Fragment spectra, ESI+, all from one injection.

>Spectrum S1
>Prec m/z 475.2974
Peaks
86.0909; 2 | 102.8755; 2 | 147.1182; 4 [C11H15+] | 176.0154; 2 | 251.0474; 100 | 252.0499; 11 | 269.0558; 2 | 307.1094; 52 [C16H20O4P+] |
308.1143; 16 | 309.1162; 3 | 325.1198; 2 | 363.1725; 53 [C20H28O4P+] | 364.1758; 7 | 420.2434; 3
Call: Ion C28H44O4P+, likely [M+H]+ of C28H43O4P; structure open. Class: Organic phosphoric acids and derivatives. Estimated probability 0.87. Retention 493 s.
Structure candidates for C28H43O4P [M+H]+, most likely first: bis(2,4-ditert-butylphenyl) hydrogen phosphate, CC(C)(C)c1ccc(OP(=O)(O)Oc2ccc(C(C)(C)C)cc2C(C)(C)C)c(C(C)(C)C)c1 (30%); bis(2,6-ditert-butylphenyl) hydrogen phosphate, CC(C)(C)c1cccc(C(C)(C)C)c1OP(=O)(O)Oc1c(C(C)(C)C)cccc1C(C)(C)C (7%); CC(C)(C)CC(C)(C)c1ccc(OP(=O)(O)Oc2ccc(C(C)(C)CC(C)(C)C)cc2)cc1 (4%); bis(3,5-ditert-butylphenyl) hydrogen phosphate, CC(C)(C)c1cc(OP(=O)(O)Oc2cc(C(C)(C)C)cc(C(C)(C)C)c2)cc(C(C)(C)C)c1 (3%); not listed (56%)

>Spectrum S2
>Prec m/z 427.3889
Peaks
107.0832; 9 | 109.0982; 7 | 119.0839; 10 | 123.0405; 10 | 125.0975; 9 [C8H13O+] | 130.0616; 8 | 130.9973; 8 | 135.1223; 11 |
139.0721; 9 | 141.0624; 10 | 157.9308; 7 | 183.0519; 10 | 257.1161; 7 | 274.2805; 8 | 298.9873; 9 | 301.0014; 8 |
324.3244; 100 [C21H42NO+] | 325.3320; 41 | 326.3302; 19 | 335.1873; 13 | 335.2128; 7 | 349.9845; 9 | 351.1742; 9 | 352.3051; 8 |
364.3041; 7 | 371.2062; 11 | 377.7934; 8 | 425.2319; 9
Call: Best ion formula, uncertain: C25H51N2O3+. Estimated probability 0.60. Retention 445 s.
Structure candidates for C25H50N2O3 [M+H]+, most likely first: carboxymethyl-dimethyl-[3-(octadecanoylamino)propyl]azanium, CCCCCCCCCCCCCCCCCC(=O)NCCC[N+](C)(C)CC(=O)[O-] (38%); CC(C)CCCCCCCCCCCCCCC(=O)NCCC[N+](C)(C)CC(=O)[O-] (4%); not listed (58%)

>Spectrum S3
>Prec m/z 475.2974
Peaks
147.1121; 8 | 155.0216; 7 | 171.1130; 6 | 171.1884; 10 | 189.0140; 7 | 203.1097; 9 | 210.1243; 6 | 227.1993; 8 |
251.0473; 100 | 252.0480; 35 | 254.1637; 7 | 254.7693; 6 | 290.2902; 7 | 307.1096; 74 [C16H20O4P+] | 308.1126; 27 | 311.2579; 8 |
323.2853; 7 | 325.2289; 6 | 326.1186; 6 | 332.2606; 9 | 347.2086; 8 | 363.1723; 39 [C20H28O4P+] | 364.1748; 23 | 365.1699; 7 |
385.7284; 8 | 413.3565; 7 | 419.2411; 10 | 472.3513; 6
Call: Best ion formula, uncertain: C28H44O4P+. Class: Organic phosphoric acids and derivatives. Estimated probability 0.81. Retention 490 s.
Structure candidates for C28H43O4P [M+H]+, most likely first: CC(C)(C)CC(C)(C)c1ccc(OP(=O)(O)Oc2ccc(C(C)(C)CC(C)(C)C)cc2)cc1 (20%); bis(4-tert-butylphenyl) 2-ethylhexyl phosphate, CCCCC(CC)COP(=O)(Oc1ccc(C(C)(C)C)cc1)Oc1ccc(C(C)(C)C)cc1 (16%); bis(2,4-ditert-butylphenyl) hydrogen phosphate, CC(C)(C)c1ccc(OP(=O)(O)Oc2ccc(C(C)(C)C)cc2C(C)(C)C)c(C(C)(C)C)c1 (7%); not listed (57%)

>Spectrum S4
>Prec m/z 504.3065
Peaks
90.9951; 14 | 120.9635; 13 | 135.1133; 11 | 141.0248; 12 | 153.1316; 13 | 165.0901; 14 [C10H13O2+] | 169.1607; 13 | 176.9900; 11 |
177.0878; 13 | 179.0668; 11 | 194.9986; 13 | 230.1362; 12 [C9H21NNaO4+] | 267.2670; 14 [C18H35O+] | 279.0586; 15 [C8H17NaO7P+] | 302.1340; 13 | 341.3067; 62 [C21H41O3+] |
349.1784; 12 [C16H30O6P+] | 352.0109; 12 | 389.9055; 13 | 397.2246; 15 | 443.2520; 33 [C21H41NaO6P+] | 444.2556; 23 | 461.2610; 100 [C21H43NaO7P+] | 462.2683; 38 |
463.2498; 18 | 463.2901; 13 | 464.8684; 11 | 504.3080; 27 [precursor]
Call: Probably LPE 18:0, C23H48NO7P, as [M+Na]+. Estimated probability 0.74. Retention 439 s.

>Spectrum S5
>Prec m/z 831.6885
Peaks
104.1019; 11 | 124.9997; 9 [C2H6O4P+] | 139.1096; 8 | 146.0376; 11 | 148.0141; 11 | 164.9316; 10 | 184.0742; 100 | 185.0777; 12 |
211.0906; 12 | 234.1460; 10 | 235.1447; 10 | 379.2514; 10 | 391.1700; 10 | 391.2369; 8 | 415.1836; 9 | 422.8129; 9 |
424.3388; 8 [C25H46NO4+] | 424.4126; 10 [C27H54NO2+] | 443.0576; 13 | 478.3622; 12 | 528.3164; 24 | 549.3098; 10 | 647.6285; 9 | 677.0546; 9 |
689.6381; 12 | 783.0897; 9 | 813.5919; 9 | 829.0403; 9
Call: Best ion formula, uncertain: C47H96N2O7P+. A better scan would help confirm this. Estimated probability 0.70. Retention 447 s.

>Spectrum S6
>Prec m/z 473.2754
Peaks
82.0629; 14 | 104.0604; 10 | 120.0806; 59 [C8H10N+] | 121.0793; 10 | 125.0930; 12 | 132.1031; 10 [C6H14NO2+] | 145.0546; 9 | 183.1192; 12 |
183.1463; 21 | 188.0858; 11 | 217.1323; 58 [C13H17N2O+] | 217.1667; 11 [C9H21N4O2+] | 218.1365; 17 | 228.0989; 11 [C9H14N3O4+] | 229.1556; 100 [C11H21N2O3+] | 230.1559; 12 [C15H20NO+] |
230.1752; 17 [C12H24NO3+] | 245.1275; 16 [C14H17N2O2+] | 246.1309; 14 | 287.9511; 17 | 290.1444; 12 | 308.9823; 10 | 309.1812; 11 [C16H25N2O4+] | 326.1902; 11 [C24H24N+] |
351.0824; 9 | 376.2224; 18 [C20H30N3O4+] | 377.2411; 9 [C21H33N2O4+] | 425.1541; 10
Call: Best ion formula, uncertain: C25H37N4O5+. Estimated probability 0.57. Retention 232 s.

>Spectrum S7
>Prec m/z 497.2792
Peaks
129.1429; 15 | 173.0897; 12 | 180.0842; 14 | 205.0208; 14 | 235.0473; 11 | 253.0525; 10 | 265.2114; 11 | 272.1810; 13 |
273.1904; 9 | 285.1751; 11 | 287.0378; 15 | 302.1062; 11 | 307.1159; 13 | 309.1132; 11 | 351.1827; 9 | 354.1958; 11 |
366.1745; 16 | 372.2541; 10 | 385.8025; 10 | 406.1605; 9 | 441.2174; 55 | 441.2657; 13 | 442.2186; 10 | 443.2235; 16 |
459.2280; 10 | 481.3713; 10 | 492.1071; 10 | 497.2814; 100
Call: Best ion formula, uncertain: C28H43NaO4P+. Another ion of the same compound would help confirm this. Retention 491 s.

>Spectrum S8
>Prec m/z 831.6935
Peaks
123.1199; 8 | 135.1131; 8 [C5H15N2O2+] | 157.0428; 12 | 168.0712; 10 | 184.0738; 100 [C5H15NO4P+] | 185.0825; 11 | 204.0882; 8 | 241.0831; 12 |
358.0821; 10 | 358.2626; 8 | 413.3266; 8 | 431.8035; 9 | 507.2498; 12 | 528.3181; 9 | 538.2840; 9 | 541.2397; 8 |
548.6317; 9 | 575.4874; 9 | 631.5982; 11 | 633.6231; 10 | 636.7192; 9 | 647.5946; 10 | 688.6537; 9 | 690.6635; 9 |
703.1897; 9 | 759.3804; 10 | 818.7712; 9 | 831.6896; 14 [precursor]
Call: Tentatively the lipid SM 42:0;O4 (C47H97N2O8P, [M+H-H2O]+). Estimated probability 0.57. Retention 451 s.

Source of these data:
Species named by the depositors: Homo sapiens
MS platform: maXis
Preparation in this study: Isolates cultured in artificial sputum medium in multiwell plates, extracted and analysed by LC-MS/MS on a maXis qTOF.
Medium: artificial sputum medium
Material: culture
Study: CF Strains ASM Media
Keywords: Cystic Fibrosis, isolates, pathogen
